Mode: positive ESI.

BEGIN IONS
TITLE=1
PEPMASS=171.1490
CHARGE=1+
171.149 999 C9H19N2O+ (precursor)
166.954 59
154.086 25
148.944 92
142.146 26
142.004 22
130.933 59
125.107 860 C7H13N2+ loss of C2H6O
108.081 22
100.113 36 C6H14N+ loss of C3H5NO
93.071 18
89.071 540 C3H9N2O+ loss of C6H10
83.086 111 C6H11+ loss of C3H8N2O
72.045 381 C3H6NO+ loss of C6H13N
55.055 34
END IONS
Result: Likely formula C9H18N2O ([M+H]+, ion C9H19N2O+). This scan alone may not settle the call. Confidence 0.85. tR 22.5 min. Collision energy 35.
Ranked candidates for C9H18N2O [M+H]+: 3-Cyclohexyl-1,1-dimethylurea, CN(C)C(=O)NC1CCCCC1 0.25; something else 0.75

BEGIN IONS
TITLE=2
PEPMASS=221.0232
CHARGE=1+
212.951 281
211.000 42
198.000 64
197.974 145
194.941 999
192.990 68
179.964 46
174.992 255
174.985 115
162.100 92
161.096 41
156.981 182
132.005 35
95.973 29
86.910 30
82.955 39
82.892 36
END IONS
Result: Reads as inorganic or metal-containing ion. Confidence 0.80. tR 22.5 min. Collision energy 35.

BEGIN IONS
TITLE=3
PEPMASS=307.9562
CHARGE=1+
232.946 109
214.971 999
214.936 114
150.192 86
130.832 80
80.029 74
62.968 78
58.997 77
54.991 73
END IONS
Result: Reads as inorganic or metal-containing ion. This scan alone may not settle the call. Confidence 0.78. tR 22.5 min. Collision energy 35.

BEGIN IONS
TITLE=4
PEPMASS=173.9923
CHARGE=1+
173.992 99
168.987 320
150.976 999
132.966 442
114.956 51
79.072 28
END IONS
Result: Reads as inorganic or metal-containing ion. Confidence 0.80. tR 22.5 min. Collision energy 35.

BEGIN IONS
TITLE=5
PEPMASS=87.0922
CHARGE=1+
87.092 200 C4H11N2+ (precursor)
70.066 999 C4H8N+ loss of NH3
58.066 31
53.039 35
END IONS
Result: Likely formula C4H10N2 ([M+H]+, ion C4H11N2+). Confidence 0.87. tR 22.5 min. Collision energy 35.

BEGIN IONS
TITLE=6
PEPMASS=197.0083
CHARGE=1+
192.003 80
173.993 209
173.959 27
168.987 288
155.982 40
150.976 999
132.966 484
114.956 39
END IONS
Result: Reads as inorganic or metal-containing ion. Confidence 0.80. tR 22.5 min. Collision energy 35.

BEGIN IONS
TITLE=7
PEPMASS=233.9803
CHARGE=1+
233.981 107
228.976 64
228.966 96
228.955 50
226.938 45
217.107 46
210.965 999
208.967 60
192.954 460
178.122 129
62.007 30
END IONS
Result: Reads as inorganic or metal-containing ion. Confidence 0.80. tR 22.5 min. Collision energy 35.

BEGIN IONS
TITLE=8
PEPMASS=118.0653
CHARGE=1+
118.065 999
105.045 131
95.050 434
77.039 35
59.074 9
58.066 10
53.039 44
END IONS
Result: Best ion formula, uncertain: C8H8N+. tR 22.5 min. Collision energy 35.

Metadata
Acquired on: Q Exactive
Sample: latitude and longitude as deposited: 48.15 N, 123.01 W; dose: 90 nM; material: marine particulate matter on filter; method: HILIC positive mode DDA; treatment: 13C7,15N-labelled homarine; time: 0 hours; setting: Puget Sound seawater, 8 m depth, summer
Study: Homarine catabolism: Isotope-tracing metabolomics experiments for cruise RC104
